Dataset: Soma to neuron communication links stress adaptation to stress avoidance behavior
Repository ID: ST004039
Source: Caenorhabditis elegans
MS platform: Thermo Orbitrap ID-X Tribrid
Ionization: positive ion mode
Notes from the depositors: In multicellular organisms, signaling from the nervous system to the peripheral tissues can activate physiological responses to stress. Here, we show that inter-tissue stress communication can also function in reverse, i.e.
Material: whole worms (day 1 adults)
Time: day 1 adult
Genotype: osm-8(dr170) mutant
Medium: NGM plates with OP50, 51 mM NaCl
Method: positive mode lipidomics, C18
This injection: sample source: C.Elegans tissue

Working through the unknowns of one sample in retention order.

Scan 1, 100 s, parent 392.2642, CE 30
{"peak_list": {"88.1118": [100, "C5H14N+"], "97.0647": [91, "C6H9O+"], "101.0599": [48, "C5H9O2+"], "113.0596": [85, "C6H9O2+"], "115.0753": [62, "C6H11O2+"], "123.0804": [42, "C8H11O+"], "149.0240": [72, "C8H5O3+"], "314.3877": 31}}
Annotation?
Ion formula probably C19H38NO7+. The spectrum may be mixed.

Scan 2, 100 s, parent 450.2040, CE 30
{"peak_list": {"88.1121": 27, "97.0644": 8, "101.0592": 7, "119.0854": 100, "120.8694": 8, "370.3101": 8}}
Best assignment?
Candidate ion formulas, none certain: C23H33NO6P+ 0.34; C24H33ClNO5+ 0.09. Low-mass fragments fit 119.0854 C9H11+, 101.0592 C5H9O2+, 97.0644 C6H9O+, 88.1121 C5H14N+. The spectrum may be mixed.

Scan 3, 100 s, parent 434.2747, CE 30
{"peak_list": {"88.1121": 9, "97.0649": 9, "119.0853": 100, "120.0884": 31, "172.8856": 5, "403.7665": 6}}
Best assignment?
Low-mass fragments fit 119.0853 C9H11+, 97.0649 C6H9O+, 88.1121 C5H14N+. The spectrum may be mixed.

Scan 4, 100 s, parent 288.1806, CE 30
{"peak_list": {"97.0643": [59, "C6H9O+"], "106.0866": [100, "C4H12NO2+"], "122.8596": 41, "226.1461": 38}}
Identity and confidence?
Ion formula probably C14H26NO5+. A better scan would help confirm this. The spectrum may be mixed.

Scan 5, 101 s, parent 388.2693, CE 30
{"peak_list": {"62.0050": 5, "88.1120": [16, "C5H14N+"], "120.0272": 6, "123.0801": [6, "C8H11O+"], "184.1696": [100, "C11H22NO+"], "231.0953": 6}}
Annotation?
Ion formula probably C20H38NO6+. A better scan would help confirm this. The spectrum may be mixed.

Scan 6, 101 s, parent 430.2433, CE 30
{"peak_list": {"88.1122": 100, "117.8642": 38, "123.1171": [40, "C9H15+"], "190.9383": 32, "214.9991": 32}}
Annotation?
Ion formula probably C21H36NO8+. Class: Carboxylic acids and derivatives. A better scan would help confirm this. The spectrum may be mixed.

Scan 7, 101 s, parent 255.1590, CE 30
{"peak_list": {"107.0855": [47, "C8H11+"], "109.1010": [62, "C8H13+"], "121.1008": [68, "C9H13+"], "123.0800": [35, "C8H11O+"], "123.1172": [100, "C9H15+"], "151.1491": 36, "177.1648": 42, "237.1857": 61}}
Identity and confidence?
Ion formula probably C14H23O4+. The spectrum may be mixed.

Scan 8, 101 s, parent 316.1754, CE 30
{"peak_list": {"74.0966": [25, "C4H12N+"], "102.0911": [100, "C5H12NO+"], "111.0438": [37, "C6H7O2+"], "123.1167": [30, "C9H15+"], "216.1228": [64, "C10H18NO4+"]}}
Which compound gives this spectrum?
Ion formula probably C15H26NO6+. The spectrum may be mixed.

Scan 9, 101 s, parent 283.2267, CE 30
{"peak_list": {"59.0496": [47, "C3H7O+"], "96.0975": 55, "97.0645": [71, "C6H9O+"], "104.9921": 74, "123.0808": [100, "C8H11O+"], "123.1172": [90, "C9H15+"], "181.1596": 73, "188.1065": 48}}
What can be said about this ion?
Ion formula probably C17H31O3+. The spectrum may be mixed.

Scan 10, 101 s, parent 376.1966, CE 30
{"peak_list": {"88.1120": 73, "97.0650": [75, "C6H9O+"], "99.0441": [96, "C5H7O2+"], "113.0597": [100, "C6H9O2+"], "115.0750": [58, "C6H11O2+"]}}
Identity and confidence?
Ion formula probably C17H30NO8+. The spectrum may be mixed.

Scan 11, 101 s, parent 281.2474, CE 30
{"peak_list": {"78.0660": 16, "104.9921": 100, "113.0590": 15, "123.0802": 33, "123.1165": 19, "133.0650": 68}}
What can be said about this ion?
Ion formula probably C18H33O2+. A better scan would help confirm this. The spectrum may be mixed.

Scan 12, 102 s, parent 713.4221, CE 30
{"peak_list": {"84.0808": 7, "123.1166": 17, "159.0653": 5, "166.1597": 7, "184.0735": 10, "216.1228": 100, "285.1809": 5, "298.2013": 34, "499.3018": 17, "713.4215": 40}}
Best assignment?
Low-mass fragments fit 159.0653 C7H11O4+, 123.1166 C9H15+, 84.0808 C5H10N+.

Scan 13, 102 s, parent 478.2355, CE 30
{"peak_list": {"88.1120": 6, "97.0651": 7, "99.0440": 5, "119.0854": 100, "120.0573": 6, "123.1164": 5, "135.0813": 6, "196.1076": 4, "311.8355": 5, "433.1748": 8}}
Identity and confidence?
Low-mass fragments fit 119.0854 C9H11+, 88.1120 C5H14N+.

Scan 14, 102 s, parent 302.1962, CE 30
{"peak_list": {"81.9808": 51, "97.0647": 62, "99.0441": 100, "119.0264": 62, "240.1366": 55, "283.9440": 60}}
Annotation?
Ion formula probably C15H28NO5+. A better scan would help confirm this.

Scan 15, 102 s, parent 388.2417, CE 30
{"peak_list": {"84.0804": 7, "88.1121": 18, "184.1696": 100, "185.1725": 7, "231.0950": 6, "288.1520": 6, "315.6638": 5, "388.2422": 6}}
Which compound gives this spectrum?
Candidate ion formulas, none certain: C22H34N3OS+ 0.84. The first would be C22H33N3OS as [M+H]+. Assuming C22H34N3OS+: peaks explained: 288.1520 C16H22N3S+, 231.0950 C13H15N2S+, 184.1696 C11H22NO+, 88.1121 C5H14N+, 84.0804 C5H10N+. The spectrum may be mixed.
